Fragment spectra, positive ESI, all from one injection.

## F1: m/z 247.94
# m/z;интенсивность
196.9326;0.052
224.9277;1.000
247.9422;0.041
Reads as inorganic or metal-containing ion. Estimated probability 0.80. Eluted at 78 s.

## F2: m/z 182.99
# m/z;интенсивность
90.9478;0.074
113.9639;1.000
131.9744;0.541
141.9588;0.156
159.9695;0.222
Reads as inorganic or metal-containing ion. Estimated probability 0.80. Eluted at 101 s.

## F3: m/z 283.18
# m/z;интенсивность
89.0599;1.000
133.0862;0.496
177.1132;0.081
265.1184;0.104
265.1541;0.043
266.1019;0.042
Low-mass fragments fit 133.0862 C6H13O3+, 89.0599 C4H9O2+. No formula scored well. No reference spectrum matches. Eluted at 163 s.

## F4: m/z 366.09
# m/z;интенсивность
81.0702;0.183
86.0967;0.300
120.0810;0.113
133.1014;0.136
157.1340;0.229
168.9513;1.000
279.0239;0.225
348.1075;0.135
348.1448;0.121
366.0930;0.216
Low-mass fragments fit 157.1340 C8H17N2O+, 133.1014 C10H13+, 120.0810 C8H10N+, 86.0967 C5H12N+, 81.0702 C6H9+. No formula scored well. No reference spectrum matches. Eluted at 194 s.

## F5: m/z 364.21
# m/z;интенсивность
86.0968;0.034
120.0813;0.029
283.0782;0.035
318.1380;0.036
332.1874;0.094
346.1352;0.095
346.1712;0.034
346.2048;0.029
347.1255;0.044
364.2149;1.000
Low-mass fragments fit 120.0813 C8H10N+, 86.0968 C5H12N+. No formula scored well. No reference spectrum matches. Eluted at 205 s.

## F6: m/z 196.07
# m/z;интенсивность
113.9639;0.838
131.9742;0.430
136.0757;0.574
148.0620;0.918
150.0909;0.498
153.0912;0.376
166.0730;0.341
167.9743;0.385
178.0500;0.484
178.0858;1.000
Low-mass fragments fit 148.0620 C6H6N5+. No formula scored well. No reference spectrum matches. Eluted at 218 s.

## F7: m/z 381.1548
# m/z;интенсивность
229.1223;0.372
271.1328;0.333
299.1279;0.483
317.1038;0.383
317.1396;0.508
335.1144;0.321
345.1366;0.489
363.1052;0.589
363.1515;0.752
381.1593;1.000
No formula scored well. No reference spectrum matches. Eluted at 222 s.

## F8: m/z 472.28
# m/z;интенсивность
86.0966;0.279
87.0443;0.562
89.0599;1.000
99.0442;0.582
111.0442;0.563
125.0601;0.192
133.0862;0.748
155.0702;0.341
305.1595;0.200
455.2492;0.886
Low-mass fragments fit 133.0862 C6H13O3+, 125.0601 C7H9O2+, 111.0442 C6H7O2+, 99.0442 C5H7O2+, 89.0599 C4H9O2+, 87.0443 C4H7O2+, 86.0966 C5H12N+. No formula scored well. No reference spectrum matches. Eluted at 225 s.

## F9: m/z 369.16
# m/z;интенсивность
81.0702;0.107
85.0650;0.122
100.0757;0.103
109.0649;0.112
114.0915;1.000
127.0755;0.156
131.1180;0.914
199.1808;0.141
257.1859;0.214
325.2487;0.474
Low-mass fragments fit 131.1180 C6H15N2O+, 127.0755 C7H11O2+, 114.0915 C6H12NO+, 109.0649 C7H9O+, 100.0757 C5H10NO+, 85.0650 C5H9O+, 81.0702 C6H9+. No formula scored well. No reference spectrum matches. Eluted at 249 s.

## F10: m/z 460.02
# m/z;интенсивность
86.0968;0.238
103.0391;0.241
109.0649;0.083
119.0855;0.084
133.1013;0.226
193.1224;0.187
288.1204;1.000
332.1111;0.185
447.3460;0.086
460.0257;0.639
Low-mass fragments fit 133.1013 C10H13+, 119.0855 C9H11+, 109.0649 C7H9O+, 103.0391 C4H7O3+, 86.0968 C5H12N+. No formula scored well. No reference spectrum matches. Eluted at 260 s.

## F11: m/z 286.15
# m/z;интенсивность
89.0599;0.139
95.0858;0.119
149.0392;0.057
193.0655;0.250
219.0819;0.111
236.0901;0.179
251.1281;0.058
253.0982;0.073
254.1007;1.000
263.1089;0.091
Low-mass fragments fit 89.0599 C4H9O2+. No formula scored well. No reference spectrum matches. Eluted at 265 s.

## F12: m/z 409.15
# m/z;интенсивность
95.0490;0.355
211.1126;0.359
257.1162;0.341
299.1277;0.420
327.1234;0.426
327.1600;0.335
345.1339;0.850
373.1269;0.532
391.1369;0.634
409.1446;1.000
No formula scored well. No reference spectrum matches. Eluted at 274 s.

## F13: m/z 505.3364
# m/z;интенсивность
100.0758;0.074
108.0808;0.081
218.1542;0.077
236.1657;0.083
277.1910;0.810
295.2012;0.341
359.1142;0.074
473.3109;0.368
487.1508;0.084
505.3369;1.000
Low-mass fragments fit 108.0808 C7H10N+, 100.0758 C5H10NO+. No formula scored well. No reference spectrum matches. Eluted at 283 s.

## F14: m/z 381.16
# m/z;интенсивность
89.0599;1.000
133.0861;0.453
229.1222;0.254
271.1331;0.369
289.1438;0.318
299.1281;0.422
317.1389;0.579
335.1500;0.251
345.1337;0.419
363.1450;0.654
Reads as calcium adduct ion (CaC15H32NO5Cl+). Estimated probability 0.51. Eluted at 297 s.

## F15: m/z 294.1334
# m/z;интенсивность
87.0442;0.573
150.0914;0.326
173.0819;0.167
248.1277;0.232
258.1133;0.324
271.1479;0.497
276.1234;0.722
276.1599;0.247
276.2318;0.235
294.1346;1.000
Low-mass fragments fit 150.0914 C9H12NO+, 87.0442 C4H7O2+. No formula scored well. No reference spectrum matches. Eluted at 298 s.

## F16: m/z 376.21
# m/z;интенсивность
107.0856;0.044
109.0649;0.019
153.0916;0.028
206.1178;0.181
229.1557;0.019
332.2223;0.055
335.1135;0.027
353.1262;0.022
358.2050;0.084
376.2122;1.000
Low-mass fragments fit 153.0916 C9H13O2+, 109.0649 C7H9O+, 107.0856 C8H11+. No formula scored well. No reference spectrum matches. Eluted at 299 s.

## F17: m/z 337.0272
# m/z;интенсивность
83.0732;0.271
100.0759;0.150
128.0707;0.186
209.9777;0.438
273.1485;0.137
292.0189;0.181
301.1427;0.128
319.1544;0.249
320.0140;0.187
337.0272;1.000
Low-mass fragments fit 128.0707 C6H10NO2+, 100.0759 C5H10NO+. No formula scored well. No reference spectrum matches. Eluted at 337 s.

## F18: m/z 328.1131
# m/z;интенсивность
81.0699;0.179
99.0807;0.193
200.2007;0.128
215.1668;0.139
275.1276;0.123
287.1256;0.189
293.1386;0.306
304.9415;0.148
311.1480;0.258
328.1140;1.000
Low-mass fragments fit 99.0807 C6H11O+, 81.0699 C6H9+. No formula scored well. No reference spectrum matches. Eluted at 343 s.

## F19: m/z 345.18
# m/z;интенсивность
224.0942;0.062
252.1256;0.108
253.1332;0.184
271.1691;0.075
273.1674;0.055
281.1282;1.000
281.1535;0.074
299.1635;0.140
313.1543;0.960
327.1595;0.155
No formula scored well. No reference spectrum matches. Eluted at 343 s.

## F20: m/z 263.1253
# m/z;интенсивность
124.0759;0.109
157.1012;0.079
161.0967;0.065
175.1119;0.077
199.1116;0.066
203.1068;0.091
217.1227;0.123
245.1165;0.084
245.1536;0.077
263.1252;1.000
Low-mass fragments fit 124.0759 C7H10NO+. No formula scored well. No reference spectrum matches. Eluted at 359 s.

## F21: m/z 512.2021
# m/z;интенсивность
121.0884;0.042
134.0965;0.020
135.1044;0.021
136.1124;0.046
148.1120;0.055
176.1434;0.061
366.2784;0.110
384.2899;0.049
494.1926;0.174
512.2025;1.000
Low-mass fragments fit 148.1120 C10H14N+, 136.1124 C9H14N+, 134.0965 C9H12N+. No formula scored well. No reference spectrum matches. Eluted at 371 s.

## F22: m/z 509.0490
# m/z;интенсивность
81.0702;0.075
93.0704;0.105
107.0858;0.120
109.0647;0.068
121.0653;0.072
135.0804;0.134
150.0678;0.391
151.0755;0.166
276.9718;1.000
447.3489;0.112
Low-mass fragments fit 121.0653 C8H9O+, 109.0647 C7H9O+, 107.0858 C8H11+, 93.0704 C7H9+, 81.0702 C6H9+. No formula scored well. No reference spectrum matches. Eluted at 380 s.

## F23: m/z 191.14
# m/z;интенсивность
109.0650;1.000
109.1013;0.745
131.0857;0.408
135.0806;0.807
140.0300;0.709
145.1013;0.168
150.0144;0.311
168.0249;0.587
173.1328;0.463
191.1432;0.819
Low-mass fragments fit 145.1013 C11H13+, 131.0857 C10H11+, 109.1013 C8H13+. No formula scored well. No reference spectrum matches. Eluted at 385 s.

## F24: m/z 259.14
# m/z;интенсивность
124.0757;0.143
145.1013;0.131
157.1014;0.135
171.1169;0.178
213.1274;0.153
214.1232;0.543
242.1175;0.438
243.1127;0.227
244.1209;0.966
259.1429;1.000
Low-mass fragments fit 145.1013 C11H13+, 124.0757 C7H10NO+. No formula scored well. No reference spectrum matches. Eluted at 398 s.

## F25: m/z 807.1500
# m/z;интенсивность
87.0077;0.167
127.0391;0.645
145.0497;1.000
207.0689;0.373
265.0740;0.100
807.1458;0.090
Low-mass fragments fit 127.0391 C6H7O3+, 87.0077 C3H3O3+. No formula scored well. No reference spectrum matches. Eluted at 426 s.

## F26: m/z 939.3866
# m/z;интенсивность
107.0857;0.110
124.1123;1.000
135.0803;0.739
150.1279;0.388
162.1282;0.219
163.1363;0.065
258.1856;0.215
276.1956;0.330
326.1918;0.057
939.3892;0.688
Low-mass fragments fit 162.1282 C11H16N+, 150.1279 C10H16N+, 124.1123 C8H14N+, 107.0857 C8H11+. No formula scored well. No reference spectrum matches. Eluted at 437 s.

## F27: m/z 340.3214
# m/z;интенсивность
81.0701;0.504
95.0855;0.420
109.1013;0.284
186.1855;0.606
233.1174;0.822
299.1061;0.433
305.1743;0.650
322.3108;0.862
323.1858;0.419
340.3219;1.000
Low-mass fragments fit 109.1013 C8H13+, 95.0855 C7H11+, 81.0701 C6H9+. No formula scored well. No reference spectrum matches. Eluted at 450 s.

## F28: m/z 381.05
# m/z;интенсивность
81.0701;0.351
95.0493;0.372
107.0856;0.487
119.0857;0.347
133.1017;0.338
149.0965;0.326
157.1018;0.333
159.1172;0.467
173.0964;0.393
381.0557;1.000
Low-mass fragments fit 159.1172 C12H15+, 157.1018 C12H13+, 149.0965 C10H13O+, 133.1017 C10H13+, 119.0857 C9H11+, 107.0856 C8H11+, 95.0493 C6H7O+, 81.0701 C6H9+. No formula scored well. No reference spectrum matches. Eluted at 486 s.

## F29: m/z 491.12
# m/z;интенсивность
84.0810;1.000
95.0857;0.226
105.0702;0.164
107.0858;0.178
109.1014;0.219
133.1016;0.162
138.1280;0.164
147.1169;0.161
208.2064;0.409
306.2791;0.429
Low-mass fragments fit 147.1169 C11H15+, 138.1280 C9H16N+, 133.1016 C10H13+, 109.1014 C8H13+, 107.0858 C8H11+, 105.0702 C8H9+, 95.0857 C7H11+, 84.0810 C5H10N+. No formula scored well. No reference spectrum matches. Eluted at 492 s.

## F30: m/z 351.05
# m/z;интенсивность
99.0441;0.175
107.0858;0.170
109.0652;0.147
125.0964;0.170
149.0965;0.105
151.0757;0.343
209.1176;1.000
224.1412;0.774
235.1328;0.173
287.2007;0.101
Low-mass fragments fit 149.0965 C10H13O+, 125.0964 C8H13O+, 109.0652 C7H9O+, 107.0858 C8H11+, 99.0441 C5H7O2+. No formula scored well. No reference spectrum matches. Eluted at 505 s.

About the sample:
Species named by the depositors: Pseudonitzschia
Mass spectrometer: Q-Exactive
Study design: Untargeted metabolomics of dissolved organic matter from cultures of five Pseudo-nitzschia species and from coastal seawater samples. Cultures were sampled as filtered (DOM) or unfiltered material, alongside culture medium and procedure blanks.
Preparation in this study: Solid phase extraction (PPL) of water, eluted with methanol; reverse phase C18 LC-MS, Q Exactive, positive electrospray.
Extract: unfiltered
Material: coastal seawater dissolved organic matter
Setting: coastal seawater site
Title: Pseudonitzschia Metabolomes
